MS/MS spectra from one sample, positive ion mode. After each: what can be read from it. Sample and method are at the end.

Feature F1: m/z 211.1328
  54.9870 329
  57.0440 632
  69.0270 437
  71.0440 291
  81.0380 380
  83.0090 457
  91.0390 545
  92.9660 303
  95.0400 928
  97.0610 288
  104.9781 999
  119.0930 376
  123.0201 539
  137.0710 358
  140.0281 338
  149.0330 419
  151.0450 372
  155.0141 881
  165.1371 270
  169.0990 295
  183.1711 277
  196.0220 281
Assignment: Best ion formula, uncertain: C12H19O3+. This spectrum alone may not be enough to confirm it. Retention 38.0 min.

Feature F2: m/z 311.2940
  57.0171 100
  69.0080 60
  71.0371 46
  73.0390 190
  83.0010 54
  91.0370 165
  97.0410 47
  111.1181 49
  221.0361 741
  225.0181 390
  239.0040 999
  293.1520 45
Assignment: No formula scored well. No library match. Retention 38.4 min.

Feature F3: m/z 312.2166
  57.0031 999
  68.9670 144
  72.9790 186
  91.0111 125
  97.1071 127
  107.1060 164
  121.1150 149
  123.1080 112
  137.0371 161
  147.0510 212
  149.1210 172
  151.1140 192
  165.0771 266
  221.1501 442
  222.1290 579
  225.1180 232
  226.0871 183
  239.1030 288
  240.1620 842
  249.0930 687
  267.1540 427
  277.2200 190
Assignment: Best ion formula, uncertain: C17H30NO4+. Another ion of the same compound would help confirm this. Some main peaks are unassigned, so the spectrum may be mixed. Retention 38.1 min.

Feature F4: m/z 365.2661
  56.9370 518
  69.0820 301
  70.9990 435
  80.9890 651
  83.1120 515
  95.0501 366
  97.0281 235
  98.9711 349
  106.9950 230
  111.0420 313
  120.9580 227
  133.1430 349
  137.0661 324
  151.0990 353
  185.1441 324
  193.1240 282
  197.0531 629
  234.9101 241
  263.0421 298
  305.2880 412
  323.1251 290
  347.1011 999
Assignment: No formula scored well. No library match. Retention 38.3 min.

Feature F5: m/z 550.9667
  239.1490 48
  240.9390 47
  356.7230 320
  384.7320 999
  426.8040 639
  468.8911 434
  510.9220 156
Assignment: Likely inorganic or metal-containing ion. Retention 38.4 min.

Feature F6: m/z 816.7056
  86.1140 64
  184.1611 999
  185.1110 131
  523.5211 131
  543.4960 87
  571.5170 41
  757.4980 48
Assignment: Best ion formula, uncertain: C47H96N2O6P+. What was isolated is the M+1 isotope of that ion. Retention 38.3 min.

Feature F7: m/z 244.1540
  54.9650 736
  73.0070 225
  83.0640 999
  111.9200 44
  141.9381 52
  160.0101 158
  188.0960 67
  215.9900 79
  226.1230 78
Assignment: Best ion formula, uncertain: C12H22NO4+. A better scan would help confirm this. Some main peaks are unassigned, so the spectrum may be mixed. Retention 38.4 min.

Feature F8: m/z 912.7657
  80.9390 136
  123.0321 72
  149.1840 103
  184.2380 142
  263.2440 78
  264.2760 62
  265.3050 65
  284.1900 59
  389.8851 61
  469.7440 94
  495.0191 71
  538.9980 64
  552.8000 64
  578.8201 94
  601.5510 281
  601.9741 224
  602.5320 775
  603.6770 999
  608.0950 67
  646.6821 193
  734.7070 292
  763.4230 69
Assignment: Best ion formula, uncertain: C57H102NO7+. Retention 38.0 min.
Annotated peaks: 646.6821 C44H88NO+ | 603.6770 C43H87+ | 602.5320 C35H72NO6+

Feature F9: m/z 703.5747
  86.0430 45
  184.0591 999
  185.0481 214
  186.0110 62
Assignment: Best ion formula, uncertain: C39H80N2O6P+. Retention 38.3 min.

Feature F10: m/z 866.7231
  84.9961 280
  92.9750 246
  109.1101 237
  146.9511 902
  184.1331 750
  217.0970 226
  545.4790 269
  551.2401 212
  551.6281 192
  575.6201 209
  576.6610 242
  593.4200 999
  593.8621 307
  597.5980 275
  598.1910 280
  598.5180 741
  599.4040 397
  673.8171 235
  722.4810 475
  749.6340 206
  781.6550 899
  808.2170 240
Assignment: Best ion formula, uncertain: C55H96NO6+. Some main peaks are unassigned, so the spectrum may be mixed. Retention 38.3 min.

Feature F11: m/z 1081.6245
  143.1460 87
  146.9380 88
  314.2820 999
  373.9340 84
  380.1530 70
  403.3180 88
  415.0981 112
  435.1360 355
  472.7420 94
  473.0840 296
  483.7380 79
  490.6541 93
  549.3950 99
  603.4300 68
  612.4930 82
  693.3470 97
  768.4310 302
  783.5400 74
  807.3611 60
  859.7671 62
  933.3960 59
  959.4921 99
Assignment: Best ion formula, uncertain: C64H89O14+. Retention 38.3 min.

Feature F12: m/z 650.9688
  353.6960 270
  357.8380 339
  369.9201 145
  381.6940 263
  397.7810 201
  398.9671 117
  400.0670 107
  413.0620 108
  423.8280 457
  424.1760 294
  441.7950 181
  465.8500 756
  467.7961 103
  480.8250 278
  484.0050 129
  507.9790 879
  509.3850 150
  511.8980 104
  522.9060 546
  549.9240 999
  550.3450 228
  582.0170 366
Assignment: Likely inorganic or metal-containing ion. Retention 38.0 min.

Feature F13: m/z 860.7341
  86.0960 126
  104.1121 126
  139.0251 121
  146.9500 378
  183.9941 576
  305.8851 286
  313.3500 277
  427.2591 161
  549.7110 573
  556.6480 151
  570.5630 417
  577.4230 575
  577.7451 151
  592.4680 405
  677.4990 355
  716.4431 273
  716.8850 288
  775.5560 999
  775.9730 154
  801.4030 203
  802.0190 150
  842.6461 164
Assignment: Best ion formula, uncertain: C53H98NO7+. Another ion of the same compound would help confirm this. Some main peaks are unassigned, so the spectrum may be mixed. Retention 38.0 min.

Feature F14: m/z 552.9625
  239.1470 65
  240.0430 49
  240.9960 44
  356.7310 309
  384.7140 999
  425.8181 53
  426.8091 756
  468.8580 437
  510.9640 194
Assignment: Likely inorganic or metal-containing ion. Retention 38.1 min.

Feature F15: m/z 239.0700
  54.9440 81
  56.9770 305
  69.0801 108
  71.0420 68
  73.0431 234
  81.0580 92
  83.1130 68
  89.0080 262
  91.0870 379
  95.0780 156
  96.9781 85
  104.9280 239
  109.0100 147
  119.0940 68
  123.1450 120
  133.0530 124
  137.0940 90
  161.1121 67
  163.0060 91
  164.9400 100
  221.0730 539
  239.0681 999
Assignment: No formula scored well. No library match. Retention 38.2 min.

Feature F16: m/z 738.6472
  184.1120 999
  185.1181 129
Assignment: Candidate ion formulas, none certain: C45H85N3NaO3+ (58% of fragment height). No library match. Retention 38.4 min.

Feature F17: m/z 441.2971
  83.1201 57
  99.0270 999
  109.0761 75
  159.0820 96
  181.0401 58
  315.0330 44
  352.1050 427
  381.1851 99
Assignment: Best ion formula, uncertain: C23H41N2O6+. Another ion of the same compound would help confirm this. Some main peaks are unassigned, so the spectrum may be mixed. Retention 38.4 min.

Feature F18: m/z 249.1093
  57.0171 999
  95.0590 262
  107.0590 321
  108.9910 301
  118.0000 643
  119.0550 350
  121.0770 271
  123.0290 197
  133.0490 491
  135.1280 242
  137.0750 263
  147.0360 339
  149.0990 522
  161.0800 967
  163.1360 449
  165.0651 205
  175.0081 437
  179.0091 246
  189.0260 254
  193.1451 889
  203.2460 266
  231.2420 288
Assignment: The ion is C12H18NaO4+. Another ion of the same compound would help confirm this. Some main peaks are unassigned, so the spectrum may be mixed. Retention 38.2 min.

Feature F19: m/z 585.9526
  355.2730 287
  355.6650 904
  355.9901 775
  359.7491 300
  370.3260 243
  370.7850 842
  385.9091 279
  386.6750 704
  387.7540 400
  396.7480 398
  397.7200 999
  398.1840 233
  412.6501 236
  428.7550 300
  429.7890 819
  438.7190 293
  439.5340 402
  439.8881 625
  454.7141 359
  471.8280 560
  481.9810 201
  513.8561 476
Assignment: Likely inorganic or metal-containing ion. Retention 38.0 min.

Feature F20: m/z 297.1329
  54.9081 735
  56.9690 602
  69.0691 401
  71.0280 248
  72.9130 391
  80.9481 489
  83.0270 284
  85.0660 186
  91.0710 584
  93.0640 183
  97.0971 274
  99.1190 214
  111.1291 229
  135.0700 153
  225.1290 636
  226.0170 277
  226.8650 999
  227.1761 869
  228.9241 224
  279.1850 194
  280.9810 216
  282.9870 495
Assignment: No formula scored well. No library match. Retention 38.4 min.

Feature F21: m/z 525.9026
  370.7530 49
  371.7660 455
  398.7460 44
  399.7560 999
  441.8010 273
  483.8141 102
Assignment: Likely inorganic or metal-containing ion. Retention 38.0 min.

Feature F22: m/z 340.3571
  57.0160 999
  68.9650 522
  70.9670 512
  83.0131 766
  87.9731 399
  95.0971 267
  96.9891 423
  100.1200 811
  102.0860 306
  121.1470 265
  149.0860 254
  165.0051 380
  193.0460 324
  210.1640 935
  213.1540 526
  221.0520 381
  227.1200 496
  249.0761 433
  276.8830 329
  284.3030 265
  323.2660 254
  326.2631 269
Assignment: No formula scored well. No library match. Retention 38.2 min.

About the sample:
Species: Homo sapiens
MS platform: Orbitrap Eclipse
This injection: material: plasma (NIST SRM 1950 reference material); method: MS/MS in quadrupole linear ion trap
Project: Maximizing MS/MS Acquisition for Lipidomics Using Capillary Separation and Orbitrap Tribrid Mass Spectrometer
Tags: lipidomics, nanoLC, tribrid instrument
